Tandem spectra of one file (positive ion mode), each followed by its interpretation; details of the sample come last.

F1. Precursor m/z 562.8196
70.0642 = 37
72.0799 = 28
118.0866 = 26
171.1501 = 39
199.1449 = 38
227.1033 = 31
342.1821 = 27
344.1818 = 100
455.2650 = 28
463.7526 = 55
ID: Low-mass fragments fit 118.0866 C5H12NO2+, 72.0799 C4H10N+, 70.0642 C4H8N+. Retention 6.2 min.

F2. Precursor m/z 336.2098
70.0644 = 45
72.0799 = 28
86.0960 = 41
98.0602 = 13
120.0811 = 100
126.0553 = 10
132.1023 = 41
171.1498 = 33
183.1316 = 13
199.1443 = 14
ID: Low-mass fragments fit 86.0960 C5H12N+, 72.0799 C4H10N+, 70.0644 C4H8N+. Ranked ion formulas (unconfirmed): C19H31NO2P+, score 0.15. Retention 6.3 min.

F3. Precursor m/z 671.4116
70.0642 = 16 C4H8N+
120.0809 = 15 C8H10N+
217.1342 = 24 C13H17N2O+
245.1290 = 27 C14H17N2O2+
279.1710 = 19 C15H23N2O3+
360.1922 = 11
376.2234 = 31
473.2759 = 100
474.2791 = 28
671.4119 = 46 precursor
ID: [M+H]+ of C35H54N6O7; a weak lead is CC(C)CC(NC(=O)C(Cc1ccccc1)NC(=O)C1CCCN1C(=O)C1CCCN1C(=O)C(NC(=O)C(N)C(C)C)C(C)C)C(=O)O or something close to it. Likely class: Polypeptides. Retention 6.3 min.
Candidates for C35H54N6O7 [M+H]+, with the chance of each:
- 0.58 CC(C)CC(NC(=O)C(Cc1ccccc1)NC(=O)C1CCCN1C(=O)C1CCCN1C(=O)C(NC(=O)C(N)C(C)C)C(C)C)C(=O)O
- 0.05 CCC(C)C(NC(=O)C(Cc1ccccc1)NC(=O)C1CCCN1C(=O)C1CCCN1C(=O)C(NC(=O)C(N)C(C)C)C(C)C)C(=O)O (in silico)
- 0.37 other

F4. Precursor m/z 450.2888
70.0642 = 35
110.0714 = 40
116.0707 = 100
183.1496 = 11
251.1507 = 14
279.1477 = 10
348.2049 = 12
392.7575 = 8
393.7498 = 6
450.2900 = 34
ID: Low-mass fragments fit 116.0707 C5H10NO2+, 70.0642 C4H8N+. Retention 6.3 min.

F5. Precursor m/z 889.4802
70.0641 = 11 C4H8N+
217.1340 = 22 C13H17N2O+
229.1552 = 61 C11H21N2O3+
235.1447 = 10 C13H19N2O2+
245.1289 = 21
263.1394 = 21
286.1766 = 31
383.2290 = 100
384.2321 = 24
889.4824 = 84 precursor
ID: [M+H]+ of C46H64N8O10; a weak lead is CCC(C)C(NC(=O)C1CCCN1C(=O)CNC(=O)C1CCCN1C(=O)C(Cc1ccccc1)NC(=O)C1CCCN1C(=O)C(Cc1ccc(O)cc1)NC(=O)C(N)C(C)C)C(=O)O or something close to it. Likely class: Carboxylic acids and derivatives. Retention 6.3 min.
Candidates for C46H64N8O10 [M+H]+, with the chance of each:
- 0.38 CCC(C)C(NC(=O)C1CCCN1C(=O)CNC(=O)C1CCCN1C(=O)C(Cc1ccccc1)NC(=O)C1CCCN1C(=O)C(Cc1ccc(O)cc1)NC(=O)C(N)C(C)C)C(=O)O
- 0.62 other

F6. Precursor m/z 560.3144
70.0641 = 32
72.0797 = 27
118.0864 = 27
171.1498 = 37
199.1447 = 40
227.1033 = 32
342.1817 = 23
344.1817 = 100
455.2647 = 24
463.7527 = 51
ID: Low-mass fragments fit 118.0864 C5H12NO2+, 72.0797 C4H10N+, 70.0641 C4H8N+. Retention 6.3 min.

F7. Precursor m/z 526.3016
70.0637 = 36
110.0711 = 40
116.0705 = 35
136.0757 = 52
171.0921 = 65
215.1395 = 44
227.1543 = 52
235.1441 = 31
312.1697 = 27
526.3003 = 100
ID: Low-mass fragments fit 116.0705 C5H10NO2+, 70.0637 C4H8N+. Retention 6.4 min.

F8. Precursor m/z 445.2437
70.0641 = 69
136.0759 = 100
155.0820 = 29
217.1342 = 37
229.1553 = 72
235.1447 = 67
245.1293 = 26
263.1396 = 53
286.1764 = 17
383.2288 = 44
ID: Low-mass fragments fit 70.0641 C4H8N+. Retention 6.4 min.

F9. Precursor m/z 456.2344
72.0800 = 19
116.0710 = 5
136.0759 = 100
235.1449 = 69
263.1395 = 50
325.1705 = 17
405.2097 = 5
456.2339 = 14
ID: Low-mass fragments fit 72.0800 C4H10N+. Ranked ion formulas (unconfirmed): C19H39NO9P+, score 0.41. Retention 6.4 min.

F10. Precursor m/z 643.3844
70.0641 = 70 C4H8N+
127.0869 = 27 C6H11N2O+
155.0824 = 41 C7H11N2O2+
183.1499 = 66 C10H19N2O+
211.1448 = 26 C11H19N2O2+
217.1340 = 37 C13H17N2O+
229.1553 = 56 C11H21N2O3+
244.1295 = 49 C10H18N3O4+
342.2388 = 23
643.3790 = 100 precursor
ID: Ion C33H51N6O7+, likely [M+H]+ of C33H50N6O7; structure open. This scan alone may not settle the call. Retention 6.4 min.

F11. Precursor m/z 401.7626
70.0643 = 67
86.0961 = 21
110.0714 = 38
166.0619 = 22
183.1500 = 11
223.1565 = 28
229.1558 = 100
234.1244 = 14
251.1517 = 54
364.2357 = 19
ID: Low-mass fragments fit 86.0961 C5H12N+, 70.0643 C4H8N+. Retention 6.4 min.

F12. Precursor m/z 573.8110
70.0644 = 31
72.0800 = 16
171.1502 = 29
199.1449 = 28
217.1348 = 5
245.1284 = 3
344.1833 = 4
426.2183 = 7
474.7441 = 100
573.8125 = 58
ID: Low-mass fragments fit 72.0800 C4H10N+, 70.0644 C4H8N+. Retention 6.5 min.

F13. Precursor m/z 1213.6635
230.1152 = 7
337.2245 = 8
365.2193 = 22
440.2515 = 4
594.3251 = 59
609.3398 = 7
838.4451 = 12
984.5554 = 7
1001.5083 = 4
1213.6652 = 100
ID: Best ion formula, uncertain: C61H89N12O14+. Retention 6.6 min.

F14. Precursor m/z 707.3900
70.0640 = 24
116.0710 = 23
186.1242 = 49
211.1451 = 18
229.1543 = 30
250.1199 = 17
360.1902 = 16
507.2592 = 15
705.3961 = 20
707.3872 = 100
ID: Low-mass fragments fit 116.0710 C5H10NO2+, 70.0640 C4H8N+. Retention 6.6 min.

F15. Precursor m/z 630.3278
70.0639 = 25 C4H8N+
127.0865 = 42 C6H11N2O+
155.0817 = 65 C7H11N2O2+
183.1493 = 16 C10H19N2O+
217.1338 = 12 C13H17N2O+
229.1546 = 11 C11H21N2O3+
244.1655 = 35 C11H22N3O3+
340.1877 = 14
488.2853 = 9
630.3257 = 100 precursor
ID: Best ion formula, uncertain: C30H44N7O8+. This spectrum alone may not be enough to confirm it. Retention 6.7 min.
Candidates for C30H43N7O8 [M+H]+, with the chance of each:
- 0.11 NCCCCC(NC(=O)C1CCC(=O)N1)C(=O)NC(Cc1ccccc1)C(=O)N1CCCC1C(=O)NC(CCC(N)=O)C(=O)O (in silico)
- 0.89 other

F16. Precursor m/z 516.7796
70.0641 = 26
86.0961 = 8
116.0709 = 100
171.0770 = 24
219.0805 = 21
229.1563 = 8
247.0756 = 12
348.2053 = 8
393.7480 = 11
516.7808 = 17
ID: Low-mass fragments fit 116.0709 C5H10NO2+, 86.0961 C5H12N+, 70.0641 C4H8N+. Retention 6.8 min.

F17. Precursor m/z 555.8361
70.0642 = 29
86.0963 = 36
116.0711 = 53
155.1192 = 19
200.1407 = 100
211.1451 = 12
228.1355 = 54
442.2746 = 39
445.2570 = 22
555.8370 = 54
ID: Low-mass fragments fit 116.0711 C5H10NO2+, 86.0963 C5H12N+, 70.0642 C4H8N+. Retention 6.8 min.

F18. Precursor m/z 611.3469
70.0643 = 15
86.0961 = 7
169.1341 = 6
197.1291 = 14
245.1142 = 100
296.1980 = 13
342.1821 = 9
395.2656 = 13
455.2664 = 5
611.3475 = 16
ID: Low-mass fragments fit 86.0961 C5H12N+, 70.0643 C4H8N+. Retention 6.8 min.

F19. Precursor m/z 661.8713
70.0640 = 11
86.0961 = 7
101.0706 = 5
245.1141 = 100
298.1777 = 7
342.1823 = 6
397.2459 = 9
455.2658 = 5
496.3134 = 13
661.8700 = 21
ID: Low-mass fragments fit 101.0706 C4H9N2O+, 86.0961 C5H12N+, 70.0640 C4H8N+. Retention 6.8 min.

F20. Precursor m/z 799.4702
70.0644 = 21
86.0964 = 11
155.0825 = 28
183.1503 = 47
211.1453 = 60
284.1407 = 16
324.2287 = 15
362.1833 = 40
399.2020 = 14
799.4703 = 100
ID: Low-mass fragments fit 86.0964 C5H12N+, 70.0644 C4H8N+. Retention 6.9 min.

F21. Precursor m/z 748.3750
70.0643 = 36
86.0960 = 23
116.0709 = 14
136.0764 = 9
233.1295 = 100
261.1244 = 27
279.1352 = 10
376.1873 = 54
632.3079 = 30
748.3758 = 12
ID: Ion C39H51N6O9+, likely [M+H]+ of C39H50N6O9; structure open. What was isolated is the M+1 isotope of that ion. Retention 6.9 min.

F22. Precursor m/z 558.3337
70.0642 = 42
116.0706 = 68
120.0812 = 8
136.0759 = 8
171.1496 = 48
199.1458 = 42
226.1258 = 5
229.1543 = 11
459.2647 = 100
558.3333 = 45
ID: Low-mass fragments fit 116.0706 C5H10NO2+, 70.0642 C4H8N+. Retention 6.9 min.

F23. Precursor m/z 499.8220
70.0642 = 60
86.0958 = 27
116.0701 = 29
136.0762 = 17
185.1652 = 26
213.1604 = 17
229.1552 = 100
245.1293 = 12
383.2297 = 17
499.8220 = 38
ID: Low-mass fragments fit 116.0701 C5H10NO2+, 86.0958 C5H12N+, 70.0642 C4H8N+. Retention 6.9 min.

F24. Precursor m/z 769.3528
70.0643 = 4 C4H8N+
233.1292 = 3
245.1289 = 4
376.2241 = 5
398.1688 = 4
473.2766 = 11
509.2377 = 4
626.2945 = 4
672.2982 = 10
769.3510 = 100 precursor
ID: Ion C39H50N6NaO9+, likely [M+Na]+ of C39H50N6O9; structure open. Another ion of the same compound would help confirm this. Retention 7.0 min.

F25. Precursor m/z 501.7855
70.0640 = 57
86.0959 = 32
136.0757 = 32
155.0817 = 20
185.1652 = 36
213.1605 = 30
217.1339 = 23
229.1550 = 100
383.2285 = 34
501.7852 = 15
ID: Low-mass fragments fit 86.0959 C5H12N+, 70.0640 C4H8N+. Retention 7.0 min.

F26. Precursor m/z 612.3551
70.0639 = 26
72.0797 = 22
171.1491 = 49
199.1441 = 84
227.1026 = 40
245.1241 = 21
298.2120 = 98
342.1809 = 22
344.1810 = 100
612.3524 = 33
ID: Low-mass fragments fit 72.0797 C4H10N+, 70.0639 C4H8N+. Retention 7.1 min.

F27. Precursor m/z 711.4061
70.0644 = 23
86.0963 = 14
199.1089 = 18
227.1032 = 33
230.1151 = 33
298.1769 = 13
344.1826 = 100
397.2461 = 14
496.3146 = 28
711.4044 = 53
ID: Low-mass fragments fit 86.0963 C5H12N+, 70.0644 C4H8N+. Retention 7.1 min.

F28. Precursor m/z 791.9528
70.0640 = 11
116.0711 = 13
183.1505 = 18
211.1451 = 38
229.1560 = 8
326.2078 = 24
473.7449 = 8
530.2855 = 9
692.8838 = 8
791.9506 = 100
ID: Low-mass fragments fit 116.0711 C5H10NO2+, 70.0640 C4H8N+. Retention 7.2 min.

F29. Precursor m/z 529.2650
70.0642 = 26 C4H8N+
116.0707 = 28 C5H10NO2+
130.0657 = 13 C9H8N+
171.1496 = 11 C9H19N2O+
227.1189 = 100 C14H15N2O+
229.1551 = 28 C11H21N2O3+
255.1137 = 85 C15H15N2O2+
283.1083 = 54 C16H15N2O3+
380.1603 = 19 C21H22N3O4+
511.2542 = 5 C27H35N4O6+ (H2O lost)
ID: Best ion formula, uncertain: C27H37N4O7+. Another ion of the same compound would help confirm this. Retention 7.2 min.

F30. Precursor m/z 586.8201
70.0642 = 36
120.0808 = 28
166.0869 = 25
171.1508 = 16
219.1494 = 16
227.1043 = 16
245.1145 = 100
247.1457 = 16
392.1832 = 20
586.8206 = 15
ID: Low-mass fragments fit 70.0642 C4H8N+. Retention 7.2 min.

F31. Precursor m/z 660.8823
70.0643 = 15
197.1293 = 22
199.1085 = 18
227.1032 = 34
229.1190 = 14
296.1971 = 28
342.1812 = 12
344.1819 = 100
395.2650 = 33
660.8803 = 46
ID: Low-mass fragments fit 70.0643 C4H8N+. Retention 7.3 min.

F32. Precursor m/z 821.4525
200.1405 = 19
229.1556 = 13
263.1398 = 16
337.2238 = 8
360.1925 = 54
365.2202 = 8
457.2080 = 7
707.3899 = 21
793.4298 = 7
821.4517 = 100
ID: Mass differences fit C2H4 to 793.4298. Retention 7.3 min.

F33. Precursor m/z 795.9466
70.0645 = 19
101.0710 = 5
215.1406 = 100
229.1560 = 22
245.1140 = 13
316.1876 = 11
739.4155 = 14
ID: Low-mass fragments fit 101.0710 C4H9N2O+, 70.0645 C4H8N+. Retention 7.4 min.

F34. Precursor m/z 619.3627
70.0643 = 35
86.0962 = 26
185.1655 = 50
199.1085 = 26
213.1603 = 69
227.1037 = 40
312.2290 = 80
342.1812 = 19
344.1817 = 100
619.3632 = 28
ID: Low-mass fragments fit 86.0962 C5H12N+, 70.0643 C4H8N+. Retention 7.4 min.

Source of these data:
Organism: Burkholderia dolosa
Instrument: impact II
Extract: solid-phase extraction
Strain: AU0158
Time: 48 h
Medium: LB
Project: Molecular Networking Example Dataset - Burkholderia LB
Keywords: Burkholderia, ornibactin
MassIVE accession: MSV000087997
